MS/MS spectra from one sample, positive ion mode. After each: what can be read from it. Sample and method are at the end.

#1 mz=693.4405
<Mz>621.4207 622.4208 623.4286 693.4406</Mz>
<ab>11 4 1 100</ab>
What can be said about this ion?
Likely formula C33H66O13 ([M+Na]+, ion C33H66NaO13+). Another ion of the same compound would help confirm this. Estimated probability 0.80. It comes off at 6.0 min.

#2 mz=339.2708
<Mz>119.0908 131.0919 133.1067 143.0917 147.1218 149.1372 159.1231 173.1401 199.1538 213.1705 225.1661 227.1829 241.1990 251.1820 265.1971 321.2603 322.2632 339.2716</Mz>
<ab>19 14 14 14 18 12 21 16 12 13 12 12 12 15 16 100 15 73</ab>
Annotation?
Ion formula probably C24H35O+. It comes off at 6.1 min.

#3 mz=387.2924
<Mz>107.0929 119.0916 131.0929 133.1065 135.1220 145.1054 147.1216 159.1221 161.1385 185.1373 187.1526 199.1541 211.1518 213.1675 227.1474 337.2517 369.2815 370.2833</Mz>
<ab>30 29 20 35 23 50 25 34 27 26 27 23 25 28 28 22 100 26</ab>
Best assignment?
Ion formula probably C25H39O3+. A better scan would help confirm this. Much of the strong signal is not assigned to this ion. It comes off at 6.0 min.

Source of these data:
Source: Mus musculus
Mass spectrometer: impact
Run details: method: LC-MS C18 positive ESI, maXis Impact; infection phase: post; health: Chagas disease (infected); extract: 50% methanol; material: feces; latitude and longitude as deposited: 32.84 N, 117.26 W; time: day 90 post-infection; treatment: Trypanosoma cruzi infection (CL+Luc)
